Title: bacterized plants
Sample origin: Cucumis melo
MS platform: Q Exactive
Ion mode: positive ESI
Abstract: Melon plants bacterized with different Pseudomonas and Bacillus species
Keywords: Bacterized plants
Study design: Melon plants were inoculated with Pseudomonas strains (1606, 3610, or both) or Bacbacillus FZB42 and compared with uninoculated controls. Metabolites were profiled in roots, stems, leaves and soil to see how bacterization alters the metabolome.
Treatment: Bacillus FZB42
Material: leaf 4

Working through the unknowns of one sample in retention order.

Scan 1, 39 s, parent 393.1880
[213.124,100%] C10H17N2O3+
[181.097,45%] C9H13N2O2+
[231.134,33%] C10H19N2O4+
[141.066,27%] C6H9N2O2+
[375.176,23%] C16H27N2O8+
[109.040,20%] C5H5N2O+
[85.029,12%] C4H5O2+
[343.149,3%]
[97.028,3%]
[197.130,2%]
[109.028,2%]
[165.103,2%]
[328.840,2%]
[127.039,2%]
[145.050,2%]
[203.112,2%]
[123.056,2%]
[184.027,2%]
[85.899,2%]
[81.045,2%]
-> Best ion formula, uncertain: C16H29N2O9+.

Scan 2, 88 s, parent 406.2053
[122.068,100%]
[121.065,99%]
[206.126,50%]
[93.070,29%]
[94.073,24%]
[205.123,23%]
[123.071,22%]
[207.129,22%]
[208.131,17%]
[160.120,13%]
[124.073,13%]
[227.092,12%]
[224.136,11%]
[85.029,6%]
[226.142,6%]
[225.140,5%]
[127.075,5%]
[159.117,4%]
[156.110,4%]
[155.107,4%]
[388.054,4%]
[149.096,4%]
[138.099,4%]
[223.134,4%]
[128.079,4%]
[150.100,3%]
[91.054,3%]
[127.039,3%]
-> By mass alone: 93.070 C7H9+, 85.029 C4H5O2+. Formula: undetermined. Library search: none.

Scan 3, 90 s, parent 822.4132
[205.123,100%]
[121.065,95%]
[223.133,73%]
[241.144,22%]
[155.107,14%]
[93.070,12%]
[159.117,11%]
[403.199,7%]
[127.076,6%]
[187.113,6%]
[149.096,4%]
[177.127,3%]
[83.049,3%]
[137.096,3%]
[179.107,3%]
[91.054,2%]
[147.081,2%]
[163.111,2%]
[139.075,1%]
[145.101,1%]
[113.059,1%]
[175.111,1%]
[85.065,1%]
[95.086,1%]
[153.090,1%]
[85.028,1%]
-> By mass alone: 159.117 C12H15+, 127.076 C7H11O2+, 93.070 C7H9+. Formula: undetermined. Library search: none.

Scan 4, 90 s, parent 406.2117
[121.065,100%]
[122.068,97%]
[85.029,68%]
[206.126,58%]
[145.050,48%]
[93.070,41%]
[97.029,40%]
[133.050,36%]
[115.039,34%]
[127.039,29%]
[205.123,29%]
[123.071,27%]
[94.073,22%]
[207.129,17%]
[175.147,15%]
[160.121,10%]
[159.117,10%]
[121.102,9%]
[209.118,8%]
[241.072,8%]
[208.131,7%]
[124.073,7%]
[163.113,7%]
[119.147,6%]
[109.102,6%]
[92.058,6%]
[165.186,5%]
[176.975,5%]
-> By mass alone: 159.117 C12H15+, 121.102 C9H13+, 115.039 C5H7O3+, 109.102 C8H13+, 97.029 C5H5O2+, 93.070 C7H9+, 85.029 C4H5O2+. Formula: undetermined. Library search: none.

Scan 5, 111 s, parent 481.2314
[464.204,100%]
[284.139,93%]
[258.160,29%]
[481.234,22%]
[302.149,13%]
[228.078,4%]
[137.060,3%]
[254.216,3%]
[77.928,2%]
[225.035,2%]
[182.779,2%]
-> Mass differences fit NH3 to 464.204. Tentative formulas, best first: C25H34N2NaO6+ (score 0.51, explains 88%); C22H33N4O8+ (score 0.30, explains 88%); C25H32F3N2O4+ (score 0.10, explains 92%). The first would be C25H34N2O6 as [M+Na]+. Under C25H34N2NaO6+: assigned ions: 464.204 C25H31NNaO6+, 228.078 C15H11NNa+. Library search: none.

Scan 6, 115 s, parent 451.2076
[271.144,100%] C16H19N2O2+
[243.150,55%] C15H19N2O+
[289.155,48%] C16H21N2O3+
[451.205,26%] C22H31N2O8+ precursor
[186.113,8%] C9H16NO3+
[120.081,5%] C8H10N+
[383.946,5%]
[85.028,4%] C4H5O2+
[374.868,4%]
[211.195,4%]
[117.053,3%]
-> C22H31N2O8+; most likely C22H30N2O8 as [M+H]+. No structure assigned.

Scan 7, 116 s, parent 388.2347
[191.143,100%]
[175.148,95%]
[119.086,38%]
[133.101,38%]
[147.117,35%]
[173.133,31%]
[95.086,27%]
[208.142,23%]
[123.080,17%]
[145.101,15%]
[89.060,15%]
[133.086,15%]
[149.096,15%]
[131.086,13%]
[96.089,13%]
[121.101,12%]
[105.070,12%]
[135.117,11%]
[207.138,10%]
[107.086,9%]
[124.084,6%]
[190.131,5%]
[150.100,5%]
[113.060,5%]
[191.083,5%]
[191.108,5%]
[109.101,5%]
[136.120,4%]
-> By mass alone: 173.133 C13H17+, 147.117 C11H15+, 145.101 C11H13+, 135.117 C10H15+, 133.101 C10H13+, 131.086 C10H11+, 121.101 C9H13+, 119.086 C9H11+, 107.086 C8H11+, 105.070 C8H9+, 95.086 C7H11+, 89.060 C4H9O2+. Tentative formulas, best first: C19H34NO7+ (score 0.23, explains 91%). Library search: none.

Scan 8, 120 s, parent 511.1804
[511.180,100%] C22H32NaO12+ precursor
[467.189,42%] C21H32NaO10+
[349.139,17%]
[425.179,17%] C19H30NaO9+
[303.134,9%]
[207.076,8%]
[331.129,7%]
[272.117,7%]
[321.145,6%]
[263.126,6%] C13H20NaO4+
[143.118,6%]
[273.124,5%]
[243.113,4%]
[208.061,2%]
[467.252,2%]
[261.126,2%]
[271.106,1%]
[254.106,1%]
[313.125,1%]
[85.029,1%]
[390.858,1%]
-> C22H32NaO12+; most likely C22H32O12 as [M+Na]+. No structure assigned. This scan alone may not settle the call.

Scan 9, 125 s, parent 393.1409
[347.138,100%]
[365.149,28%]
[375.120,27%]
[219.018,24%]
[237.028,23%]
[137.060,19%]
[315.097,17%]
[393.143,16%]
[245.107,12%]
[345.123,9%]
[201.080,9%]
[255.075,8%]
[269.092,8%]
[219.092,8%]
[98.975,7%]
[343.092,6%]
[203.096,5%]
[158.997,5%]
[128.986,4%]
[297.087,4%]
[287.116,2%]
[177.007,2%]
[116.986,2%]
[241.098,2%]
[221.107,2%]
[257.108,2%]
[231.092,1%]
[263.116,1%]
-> Tentative formulas, best first: C20H20F3N2O3+ (score 0.24, explains 80%). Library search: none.

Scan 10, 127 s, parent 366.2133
[366.213,100%] C16H32NO8+ precursor
[169.122,50%] C10H17O2+
[348.203,45%] C16H30NO7+
[274.165,43%] C13H24NO5+
[256.155,37%] C13H22NO4+
[109.102,20%] C8H13+
[151.112,20%] C10H15O+
[187.133,19%] C10H19O3+
[184.134,15%] C10H18NO2+
[107.086,15%] C8H11+
[79.055,13%] C6H7+
[120.066,13%] C4H10NO3+
[258.170,13%] C13H24NO4+
[133.101,12%] C10H13+
[123.117,12%] C9H15+
[81.070,11%] C6H9+
[330.192,10%] C16H28NO6+
[166.122,9%] C10H16NO+
[124.112,8%] C8H14N+
[93.070,4%] C7H9+
[292.176,4%] C13H26NO6+
[86.060,4%] C4H8NO+
[125.096,4%] C8H13O+
[97.101,4%] C7H13+
[95.086,4%] C7H11+
[87.044,4%] C4H7O2+
[83.086,3%] C6H11+
[240.161,3%]
-> C16H32NO8+; most likely C16H31NO8 as [M+H]+. No structure assigned.

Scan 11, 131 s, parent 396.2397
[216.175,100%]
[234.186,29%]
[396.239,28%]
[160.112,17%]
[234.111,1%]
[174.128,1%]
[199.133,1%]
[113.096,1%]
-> Mass differences fit C6H10O5 to 234.186, C6H12O6 to 216.175. Tentative formulas, best first: C21H34NO6+ (score 0.60, explains 100%). Under C21H34NO6+: assigned ions: 234.186 C15H24NO+, 216.175 C15H22N+, 160.112 C11H14N+. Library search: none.

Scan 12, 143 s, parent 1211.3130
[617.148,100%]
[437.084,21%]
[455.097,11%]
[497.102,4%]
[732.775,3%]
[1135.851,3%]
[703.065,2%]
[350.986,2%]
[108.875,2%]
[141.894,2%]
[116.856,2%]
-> The ion is C54H60NaO30+. This ion alone may not settle the call. Some main peaks are unassigned, so the spectrum may be mixed.

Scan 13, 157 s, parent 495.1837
[495.182,100%] C22H32NaO11+ precursor
[451.193,42%] C21H32NaO9+
[409.183,18%] C19H30NaO8+
[133.101,3%] C10H13+
[267.720,3%]
[333.169,2%]
[440.083,2%]
-> Best ion formula, uncertain: C22H32NaO11+.

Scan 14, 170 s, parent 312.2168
[249.149,100%] C15H21O3+
[231.138,87%] C15H19O2+
[267.159,63%] C15H23O4+
[312.217,50%] C17H30NO4+ precursor
[147.117,35%] C11H15+
[185.132,25%] C14H17+
[189.127,22%]
[181.086,15%] C10H13O3+
[203.143,14%] C14H19O+
[193.086,12%]
[295.154,11%]
[221.153,11%] C14H21O2+
[277.144,11%]
[161.133,5%] C12H17+
[171.117,5%] C13H15+
[205.122,4%]
[133.101,4%]
[135.080,3%]
[207.137,3%]
[187.111,3%]
[259.133,3%]
[179.107,3%]
[107.085,3%]
[147.081,3%]
[163.111,3%]
[193.123,3%]
[119.086,3%]
[121.101,2%]
-> Best ion formula, uncertain: C17H30NO4+. This scan alone may not settle the call.

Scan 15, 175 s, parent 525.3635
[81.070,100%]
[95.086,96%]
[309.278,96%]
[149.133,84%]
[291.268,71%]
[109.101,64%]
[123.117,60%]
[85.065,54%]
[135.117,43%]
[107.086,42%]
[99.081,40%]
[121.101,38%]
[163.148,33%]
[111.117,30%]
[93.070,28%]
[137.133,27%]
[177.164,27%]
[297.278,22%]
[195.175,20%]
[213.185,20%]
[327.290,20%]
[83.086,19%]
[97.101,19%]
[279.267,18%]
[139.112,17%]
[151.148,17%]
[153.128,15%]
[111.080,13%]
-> By mass alone: 163.148 C12H19+, 151.148 C11H19+, 149.133 C11H17+, 137.133 C10H17+, 135.117 C10H15+, 123.117 C9H15+, 121.101 C9H13+, 111.117 C8H15+, 109.101 C8H13+, 107.086 C8H11+, 97.101 C7H13+, 95.086 C7H11+, 93.070 C7H9+, 83.086 C6H11+, 81.070 C6H9+. Formula: undetermined. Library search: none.

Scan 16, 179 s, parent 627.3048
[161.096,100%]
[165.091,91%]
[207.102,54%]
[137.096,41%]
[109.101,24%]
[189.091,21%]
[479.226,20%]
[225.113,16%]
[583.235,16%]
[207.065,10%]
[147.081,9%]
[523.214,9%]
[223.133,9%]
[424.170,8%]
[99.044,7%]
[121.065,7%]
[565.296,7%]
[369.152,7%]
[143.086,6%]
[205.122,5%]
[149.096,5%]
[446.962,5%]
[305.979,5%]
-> By mass alone: 149.096 C10H13O+, 143.086 C11H11+, 109.101 C8H13+. Formula: undetermined. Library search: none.

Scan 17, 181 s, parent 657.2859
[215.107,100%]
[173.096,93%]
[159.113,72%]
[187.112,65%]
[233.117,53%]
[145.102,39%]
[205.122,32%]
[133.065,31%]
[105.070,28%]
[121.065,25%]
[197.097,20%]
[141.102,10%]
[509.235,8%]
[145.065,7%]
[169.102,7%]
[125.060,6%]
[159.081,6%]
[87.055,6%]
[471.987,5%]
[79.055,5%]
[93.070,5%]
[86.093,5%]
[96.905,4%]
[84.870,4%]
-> By mass alone: 169.102 C13H13+, 145.102 C11H13+, 125.060 C7H9O2+, 105.070 C8H9+, 93.070 C7H9+, 87.055 C3H7N2O+, 79.055 C6H7+. Formula: undetermined. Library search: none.

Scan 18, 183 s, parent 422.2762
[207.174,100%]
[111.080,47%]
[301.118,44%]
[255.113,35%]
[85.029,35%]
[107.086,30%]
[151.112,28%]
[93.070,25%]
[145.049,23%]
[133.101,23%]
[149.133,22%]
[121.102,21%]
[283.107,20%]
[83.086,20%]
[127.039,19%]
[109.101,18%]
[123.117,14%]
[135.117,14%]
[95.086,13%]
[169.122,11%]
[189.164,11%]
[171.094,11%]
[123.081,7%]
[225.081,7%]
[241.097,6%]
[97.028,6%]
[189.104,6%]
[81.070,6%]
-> By mass alone: 149.133 C11H17+, 135.117 C10H15+, 133.101 C10H13+, 123.117 C9H15+, 121.102 C9H13+, 109.101 C8H13+, 107.086 C8H11+, 95.086 C7H11+, 93.070 C7H9+, 85.029 C4H5O2+, 83.086 C6H11+, 81.070 C6H9+. Formula: undetermined. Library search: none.

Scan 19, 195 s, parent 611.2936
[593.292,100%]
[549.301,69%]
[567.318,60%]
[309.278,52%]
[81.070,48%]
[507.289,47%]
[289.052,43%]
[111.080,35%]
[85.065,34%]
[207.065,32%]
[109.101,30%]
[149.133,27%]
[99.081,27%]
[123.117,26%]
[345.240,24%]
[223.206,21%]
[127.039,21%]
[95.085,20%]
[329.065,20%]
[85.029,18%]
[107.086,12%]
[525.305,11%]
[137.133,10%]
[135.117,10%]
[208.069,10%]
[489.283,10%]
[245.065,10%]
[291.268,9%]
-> By mass alone: 149.133 C11H17+, 137.133 C10H17+, 135.117 C10H15+, 123.117 C9H15+, 109.101 C8H13+, 107.086 C8H11+, 95.085 C7H11+, 85.029 C4H5O2+, 81.070 C6H9+. Formula: undetermined. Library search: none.
